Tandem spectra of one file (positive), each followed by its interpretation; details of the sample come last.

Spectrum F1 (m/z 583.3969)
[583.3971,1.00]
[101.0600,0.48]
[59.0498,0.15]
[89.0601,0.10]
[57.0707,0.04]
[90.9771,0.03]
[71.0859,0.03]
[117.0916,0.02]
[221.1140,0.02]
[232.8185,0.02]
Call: Likely formula C34H56O6 ([M+Na]+, ion C34H56NaO6+). This ion alone may not settle the call. RT = 45.7 min.
Peak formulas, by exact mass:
583.3971 C34H56NaO6+ (precursor)
117.0916 C6H13O2+
101.0600 C5H9O2+
71.0859 C5H11+
59.0498 C3H7O+
57.0707 C4H9+

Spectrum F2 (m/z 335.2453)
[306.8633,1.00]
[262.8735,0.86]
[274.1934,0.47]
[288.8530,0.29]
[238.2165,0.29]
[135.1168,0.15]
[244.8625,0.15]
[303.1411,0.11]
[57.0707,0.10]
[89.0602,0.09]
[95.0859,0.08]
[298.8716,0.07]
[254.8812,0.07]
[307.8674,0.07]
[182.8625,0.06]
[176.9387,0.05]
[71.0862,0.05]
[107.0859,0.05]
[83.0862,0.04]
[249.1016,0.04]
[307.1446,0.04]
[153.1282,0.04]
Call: By mass alone: 135.1168 C10H15+, 95.0859 C7H11+, 89.0602 C4H9O2+. No formula scored well. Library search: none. RT = 45.7 min

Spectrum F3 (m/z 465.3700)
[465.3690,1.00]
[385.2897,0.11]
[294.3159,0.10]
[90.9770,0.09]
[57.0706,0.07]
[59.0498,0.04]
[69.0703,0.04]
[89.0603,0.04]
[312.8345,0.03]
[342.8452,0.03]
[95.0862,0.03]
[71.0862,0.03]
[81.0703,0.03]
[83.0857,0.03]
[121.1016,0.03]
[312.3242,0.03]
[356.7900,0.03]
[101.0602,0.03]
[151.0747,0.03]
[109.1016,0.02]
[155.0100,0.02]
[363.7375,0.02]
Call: By mass alone: 121.1016 C9H13+, 109.1016 C8H13+, 101.0602 C5H9O2+, 95.0862 C7H11+, 89.0603 C4H9O2+, 83.0857 C6H11+, 81.0703 C6H9+, 71.0862 C5H11+, 69.0703 C5H9+, 59.0498 C3H7O+. No formula scored well. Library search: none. RT = 45.7 min

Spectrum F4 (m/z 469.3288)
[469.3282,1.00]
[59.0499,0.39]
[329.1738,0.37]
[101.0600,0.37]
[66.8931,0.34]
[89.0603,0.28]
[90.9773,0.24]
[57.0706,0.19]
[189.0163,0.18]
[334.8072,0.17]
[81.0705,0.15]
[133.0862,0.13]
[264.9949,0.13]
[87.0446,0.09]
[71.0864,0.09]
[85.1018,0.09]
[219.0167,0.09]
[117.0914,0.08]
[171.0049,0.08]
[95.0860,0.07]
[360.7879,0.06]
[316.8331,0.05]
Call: Best ion formula, uncertain: C28H46NaO4+. RT = 45.6 min.
Chance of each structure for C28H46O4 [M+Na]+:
0.07 bis(2-propylheptyl) benzene-1,2-dicarboxylate, CCCCCC(CCC)COC(=O)c1ccccc1C(=O)OCC(CCC)CCCCC
0.04 bis(3,7-dimethyloctyl) benzene-1,2-dicarboxylate, CC(C)CCCC(C)CCOC(=O)c1ccccc1C(=O)OCCC(C)CCCC(C)C
0.89 not listed
Peak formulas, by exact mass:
469.3282 C28H46NaO4+ (precursor)
329.1738 C18H26NaO4+
189.0163 C8H6NaO4+
117.0914 C6H13O2+
101.0600 C5H9O2+
95.0860 C7H11+
87.0446 C4H7O2+
85.1018 C6H13+
81.0705 C6H9+
71.0864 C5H11+
59.0499 C3H7O+
57.0706 C4H9+

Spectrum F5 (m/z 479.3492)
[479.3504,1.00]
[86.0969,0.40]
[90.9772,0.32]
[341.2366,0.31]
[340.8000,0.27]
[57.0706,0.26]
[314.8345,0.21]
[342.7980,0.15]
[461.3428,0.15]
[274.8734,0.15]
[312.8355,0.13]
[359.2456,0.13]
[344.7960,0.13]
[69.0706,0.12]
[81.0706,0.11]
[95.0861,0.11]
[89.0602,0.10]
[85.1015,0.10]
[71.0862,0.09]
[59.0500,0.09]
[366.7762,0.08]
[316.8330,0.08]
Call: By mass alone: 95.0861 C7H11+, 89.0602 C4H9O2+, 86.0969 C5H12N+, 85.1015 C6H13+, 81.0706 C6H9+, 71.0862 C5H11+, 69.0706 C5H9+. No formula scored well. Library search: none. RT = 45.7 min

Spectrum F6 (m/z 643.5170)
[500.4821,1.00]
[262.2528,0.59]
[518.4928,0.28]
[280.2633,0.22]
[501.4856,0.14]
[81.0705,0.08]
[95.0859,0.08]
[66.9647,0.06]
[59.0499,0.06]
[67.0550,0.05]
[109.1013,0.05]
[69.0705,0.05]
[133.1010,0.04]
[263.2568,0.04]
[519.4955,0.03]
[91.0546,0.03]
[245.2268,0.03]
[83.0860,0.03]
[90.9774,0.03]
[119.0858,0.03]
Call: [M+H]+ of C36H71N2O5P; a weak lead is CCCCCCCCCC=CCCC=CC(O)C(COP(=O)(O)CCN)NC(=O)CCCCCCCCCCCCCCC or something close to it. RT = 45.7 min.
Chance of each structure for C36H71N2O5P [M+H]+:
0.38 CCCCCCCCCC=CCCC=CC(O)C(COP(=O)(O)CCN)NC(=O)CCCCCCCCCCCCCCC
0.62 not listed
Peak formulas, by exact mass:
518.4928 C34H64NO2+
500.4821 C34H62NO+
280.2633 C18H34NO+
262.2528 C18H32N+
133.1010 C10H13+
109.1013 C8H13+
95.0859 C7H11+
81.0705 C6H9+
69.0705 C5H9+
67.0550 C5H7+
59.0499 C3H7O+

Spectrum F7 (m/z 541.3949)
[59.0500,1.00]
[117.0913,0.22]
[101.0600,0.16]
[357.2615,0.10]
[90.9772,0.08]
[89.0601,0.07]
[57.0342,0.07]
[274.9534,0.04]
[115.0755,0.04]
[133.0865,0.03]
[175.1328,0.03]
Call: [M+H]+ of C27H56O10; best candidate, uncertain: PPG (9), CC(O)COC(C)COC(C)COC(C)COC(C)COC(C)COC(C)COC(C)COC(C)CO. Class: Organooxygen compounds. RT = 45.7 min.
Chance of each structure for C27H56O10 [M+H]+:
0.62 PPG (9), CC(O)COC(C)COC(C)COC(C)COC(C)COC(C)COC(C)COC(C)COC(C)CO
0.38 not listed
Peak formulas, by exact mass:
117.0913 C6H13O2+
101.0600 C5H9O2+
89.0601 C4H9O2+
59.0500 C3H7O+
57.0342 C3H5O+

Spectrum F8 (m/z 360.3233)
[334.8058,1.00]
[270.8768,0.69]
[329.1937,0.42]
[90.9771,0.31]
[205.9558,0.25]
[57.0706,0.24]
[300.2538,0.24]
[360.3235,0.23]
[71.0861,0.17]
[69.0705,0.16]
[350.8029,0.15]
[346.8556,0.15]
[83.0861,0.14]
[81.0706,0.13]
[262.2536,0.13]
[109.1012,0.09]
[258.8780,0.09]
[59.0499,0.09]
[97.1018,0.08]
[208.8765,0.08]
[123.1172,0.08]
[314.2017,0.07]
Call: Ion formula C22H43NNaO+; adduct and structure open. This ion alone may not settle the call. RT = 45.6 min

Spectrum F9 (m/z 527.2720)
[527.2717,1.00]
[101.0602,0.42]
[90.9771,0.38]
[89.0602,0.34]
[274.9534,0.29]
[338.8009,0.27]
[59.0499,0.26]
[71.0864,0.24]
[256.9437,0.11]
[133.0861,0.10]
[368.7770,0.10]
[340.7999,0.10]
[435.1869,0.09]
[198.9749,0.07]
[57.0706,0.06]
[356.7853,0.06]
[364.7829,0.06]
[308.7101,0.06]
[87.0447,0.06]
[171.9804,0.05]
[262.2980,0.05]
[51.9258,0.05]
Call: By mass alone: 133.0861 C6H13O3+, 101.0602 C5H9O2+, 89.0602 C4H9O2+, 87.0447 C4H7O2+. No formula scored well. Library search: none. RT = 45.6 min

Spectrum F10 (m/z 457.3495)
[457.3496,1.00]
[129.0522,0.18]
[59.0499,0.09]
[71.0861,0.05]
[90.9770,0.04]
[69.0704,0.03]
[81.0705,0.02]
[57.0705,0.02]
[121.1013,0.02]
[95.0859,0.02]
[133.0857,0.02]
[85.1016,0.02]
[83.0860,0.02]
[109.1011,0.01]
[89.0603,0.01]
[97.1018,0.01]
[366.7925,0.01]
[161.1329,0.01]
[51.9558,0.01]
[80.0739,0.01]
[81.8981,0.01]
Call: By mass alone: 161.1329 C12H17+, 121.1013 C9H13+, 109.1011 C8H13+, 97.1018 C7H13+, 95.0859 C7H11+, 89.0603 C4H9O2+, 85.1016 C6H13+, 83.0860 C6H11+, 81.0705 C6H9+, 71.0861 C5H11+, 69.0704 C5H9+, 57.0705 C4H9+. No formula scored well. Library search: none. RT = 45.7 min

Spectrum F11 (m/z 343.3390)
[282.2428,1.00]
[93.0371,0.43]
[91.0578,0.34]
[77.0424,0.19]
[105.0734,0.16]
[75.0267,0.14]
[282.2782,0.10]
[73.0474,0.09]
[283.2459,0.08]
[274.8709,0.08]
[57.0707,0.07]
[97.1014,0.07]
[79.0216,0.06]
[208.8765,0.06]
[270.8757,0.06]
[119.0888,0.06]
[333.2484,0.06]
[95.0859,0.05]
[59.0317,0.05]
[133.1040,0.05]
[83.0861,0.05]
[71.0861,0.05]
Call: By mass alone: 97.1014 C7H13+, 95.0859 C7H11+. No formula scored well. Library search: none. RT = 45.7 min

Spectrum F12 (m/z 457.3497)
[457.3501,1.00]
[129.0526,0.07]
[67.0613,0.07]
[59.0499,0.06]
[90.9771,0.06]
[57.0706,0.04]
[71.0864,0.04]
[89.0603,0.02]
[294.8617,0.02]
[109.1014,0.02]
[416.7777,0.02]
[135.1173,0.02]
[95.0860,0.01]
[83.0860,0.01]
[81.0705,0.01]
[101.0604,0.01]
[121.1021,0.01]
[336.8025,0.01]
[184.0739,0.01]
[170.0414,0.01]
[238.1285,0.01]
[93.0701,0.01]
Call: By mass alone: 135.1173 C10H15+, 109.1014 C8H13+, 101.0604 C5H9O2+, 95.0860 C7H11+, 93.0701 C7H9+, 89.0603 C4H9O2+, 83.0860 C6H11+, 81.0705 C6H9+. No formula scored well. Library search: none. RT = 45.6 min

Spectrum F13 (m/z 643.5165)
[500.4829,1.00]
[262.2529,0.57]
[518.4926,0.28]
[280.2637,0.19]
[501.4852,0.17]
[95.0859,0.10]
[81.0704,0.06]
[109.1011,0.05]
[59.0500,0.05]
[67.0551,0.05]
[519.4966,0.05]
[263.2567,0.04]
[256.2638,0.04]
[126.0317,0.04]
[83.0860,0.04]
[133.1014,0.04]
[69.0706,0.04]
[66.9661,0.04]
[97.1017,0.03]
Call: [M+H]+ of C36H71N2O5P; a weak lead is CCCCCCCCCC=CCCC=CC(O)C(COP(=O)(O)CCN)NC(=O)CCCCCCCCCCCCCCC or something close to it. RT = 45.7 min.
Chance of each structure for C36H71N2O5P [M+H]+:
0.38 CCCCCCCCCC=CCCC=CC(O)C(COP(=O)(O)CCN)NC(=O)CCCCCCCCCCCCCCC
0.62 not listed
Peak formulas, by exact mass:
500.4829 C34H62NO+
280.2637 C18H34NO+
262.2529 C18H32N+
256.2638 C16H34NO+
126.0317 C2H9NO3P+
109.1011 C8H13+
95.0859 C7H11+
81.0704 C6H9+
67.0551 C5H7+
59.0500 C3H7O+

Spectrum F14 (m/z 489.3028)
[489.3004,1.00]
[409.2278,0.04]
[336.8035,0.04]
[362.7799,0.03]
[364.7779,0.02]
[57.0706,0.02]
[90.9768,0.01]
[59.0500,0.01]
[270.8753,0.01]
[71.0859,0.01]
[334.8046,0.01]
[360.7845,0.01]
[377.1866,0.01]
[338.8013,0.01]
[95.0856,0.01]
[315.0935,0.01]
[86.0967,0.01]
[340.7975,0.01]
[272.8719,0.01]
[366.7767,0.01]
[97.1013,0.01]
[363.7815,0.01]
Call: By mass alone: 97.1013 C7H13+, 95.0856 C7H11+, 86.0967 C5H12N+, 71.0859 C5H11+, 57.0706 C4H9+. No formula scored well. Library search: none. RT = 45.7 min

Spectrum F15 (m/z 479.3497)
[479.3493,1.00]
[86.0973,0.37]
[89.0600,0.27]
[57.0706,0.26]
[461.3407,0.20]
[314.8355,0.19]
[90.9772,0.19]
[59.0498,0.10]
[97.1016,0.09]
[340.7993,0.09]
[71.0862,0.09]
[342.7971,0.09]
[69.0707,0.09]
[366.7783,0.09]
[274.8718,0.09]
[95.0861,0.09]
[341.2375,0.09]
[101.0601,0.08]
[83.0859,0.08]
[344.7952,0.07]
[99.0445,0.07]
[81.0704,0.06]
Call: Mass differences fit H2O to 461.3407. By mass alone: 101.0601 C5H9O2+, 99.0445 C5H7O2+, 97.1016 C7H13+, 95.0861 C7H11+, 89.0600 C4H9O2+, 83.0859 C6H11+, 81.0704 C6H9+, 71.0862 C5H11+, 59.0498 C3H7O+, 57.0706 C4H9+. No formula scored well. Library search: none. RT = 45.6 min

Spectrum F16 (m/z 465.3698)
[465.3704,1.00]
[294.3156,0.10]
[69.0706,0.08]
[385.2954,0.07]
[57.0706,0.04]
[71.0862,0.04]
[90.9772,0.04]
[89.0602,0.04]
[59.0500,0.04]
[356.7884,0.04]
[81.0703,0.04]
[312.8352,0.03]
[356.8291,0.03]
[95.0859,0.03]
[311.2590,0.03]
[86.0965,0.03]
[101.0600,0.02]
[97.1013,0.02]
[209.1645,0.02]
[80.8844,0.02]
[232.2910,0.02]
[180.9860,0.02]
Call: By mass alone: 101.0600 C5H9O2+, 97.1013 C7H13+, 95.0859 C7H11+, 89.0602 C4H9O2+, 86.0965 C5H12N+, 81.0703 C6H9+, 71.0862 C5H11+, 69.0706 C5H9+. No formula scored well. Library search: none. RT = 45.6 min

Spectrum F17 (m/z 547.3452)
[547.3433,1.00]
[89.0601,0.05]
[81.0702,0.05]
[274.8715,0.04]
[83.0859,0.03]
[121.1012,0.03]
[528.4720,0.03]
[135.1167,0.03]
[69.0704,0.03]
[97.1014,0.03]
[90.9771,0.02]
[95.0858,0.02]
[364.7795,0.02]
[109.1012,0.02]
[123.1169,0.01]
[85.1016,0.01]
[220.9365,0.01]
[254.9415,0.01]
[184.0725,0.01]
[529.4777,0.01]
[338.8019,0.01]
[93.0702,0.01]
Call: By mass alone: 135.1167 C10H15+, 123.1169 C9H15+, 121.1012 C9H13+, 109.1012 C8H13+, 97.1014 C7H13+, 95.0858 C7H11+, 93.0702 C7H9+, 89.0601 C4H9O2+, 85.1016 C6H13+, 83.0859 C6H11+, 81.0702 C6H9+, 69.0704 C5H9+. No formula scored well. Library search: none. RT = 45.7 min

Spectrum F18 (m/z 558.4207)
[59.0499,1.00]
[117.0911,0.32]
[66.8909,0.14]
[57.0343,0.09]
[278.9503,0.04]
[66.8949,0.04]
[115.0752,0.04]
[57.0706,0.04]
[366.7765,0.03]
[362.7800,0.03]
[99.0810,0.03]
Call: [M+NH4]+ of C27H56O10; best candidate, uncertain: PPG (9), CC(O)COC(C)COC(C)COC(C)COC(C)COC(C)COC(C)COC(C)COC(C)CO. Class: Organooxygen compounds. RT = 45.7 min.
Chance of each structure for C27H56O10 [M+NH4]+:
0.57 PPG (9), CC(O)COC(C)COC(C)COC(C)COC(C)COC(C)COC(C)COC(C)COC(C)CO
0.43 not listed
Peak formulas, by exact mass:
117.0911 C6H13O2+
59.0499 C3H7O+
57.0343 C3H5O+

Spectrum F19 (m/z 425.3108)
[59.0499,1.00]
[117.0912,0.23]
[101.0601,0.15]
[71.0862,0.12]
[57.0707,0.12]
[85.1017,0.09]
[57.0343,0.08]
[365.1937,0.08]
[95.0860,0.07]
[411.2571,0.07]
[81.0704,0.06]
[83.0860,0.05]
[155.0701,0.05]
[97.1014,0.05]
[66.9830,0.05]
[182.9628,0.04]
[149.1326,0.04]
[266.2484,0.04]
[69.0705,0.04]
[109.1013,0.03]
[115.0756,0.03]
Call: [M+H]+ of C21H44O8, probably PPG (7), CC(O)COC(C)COC(C)COC(C)COC(C)COC(C)COC(C)CO. Class: Organooxygen compounds. RT = 45.7 min.
Chance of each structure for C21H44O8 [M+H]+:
0.84 PPG (7), CC(O)COC(C)COC(C)COC(C)COC(C)COC(C)COC(C)CO
0.16 not listed
Peak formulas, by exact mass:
155.0701 C8H11O3+
117.0912 C6H13O2+
101.0601 C5H9O2+
97.1014 C7H13+
95.0860 C7H11+
85.1017 C6H13+
83.0860 C6H11+
81.0704 C6H9+
71.0862 C5H11+
59.0499 C3H7O+
57.0707 C4H9+
57.0343 C3H5O+

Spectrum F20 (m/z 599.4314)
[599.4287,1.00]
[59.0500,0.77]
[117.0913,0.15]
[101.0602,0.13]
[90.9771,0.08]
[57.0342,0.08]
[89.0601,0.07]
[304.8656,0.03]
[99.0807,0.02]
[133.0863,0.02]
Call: By mass alone: 117.0913 C6H13O2+, 101.0602 C5H9O2+, 89.0601 C4H9O2+. No formula scored well. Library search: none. RT = 45.7 min

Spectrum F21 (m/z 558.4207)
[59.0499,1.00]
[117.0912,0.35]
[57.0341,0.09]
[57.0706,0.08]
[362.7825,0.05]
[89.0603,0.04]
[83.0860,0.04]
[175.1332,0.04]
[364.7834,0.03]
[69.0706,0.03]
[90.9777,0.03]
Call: [M+NH4]+ of C27H56O10; best candidate, uncertain: PPG (9), CC(O)COC(C)COC(C)COC(C)COC(C)COC(C)COC(C)COC(C)COC(C)CO. Class: Organooxygen compounds. RT = 45.6 min.
Chance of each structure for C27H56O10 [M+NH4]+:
0.57 PPG (9), CC(O)COC(C)COC(C)COC(C)COC(C)COC(C)COC(C)COC(C)COC(C)CO
0.43 not listed
Peak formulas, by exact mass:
117.0912 C6H13O2+
89.0603 C4H9O2+
59.0499 C3H7O+
57.0706 C4H9+
57.0341 C3H5O+

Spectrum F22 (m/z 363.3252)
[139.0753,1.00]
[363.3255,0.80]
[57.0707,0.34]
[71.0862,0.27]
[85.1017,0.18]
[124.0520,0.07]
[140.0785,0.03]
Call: [M+H]+ of C24H42O2; a weak lead is 4-hexadecyl-1,2-dimethoxybenzene, CCCCCCCCCCCCCCCCc1ccc(OC)c(OC)c1 or something close to it. RT = 45.7 min.
Chance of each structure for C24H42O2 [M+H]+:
0.52 4-hexadecyl-1,2-dimethoxybenzene, CCCCCCCCCCCCCCCCc1ccc(OC)c(OC)c1
0.48 not listed
Peak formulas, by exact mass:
363.3255 C24H43O2+ (precursor)
139.0753 C8H11O2+
85.1017 C6H13+
71.0862 C5H11+
57.0707 C4H9+

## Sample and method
Source: Bathymodiolus gladius
MS platform: Q Exactive
Preparation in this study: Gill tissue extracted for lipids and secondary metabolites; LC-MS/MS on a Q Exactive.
Material: gill tissue
Title: Bathymodiolus comp
Tags: metabolomics
Accession: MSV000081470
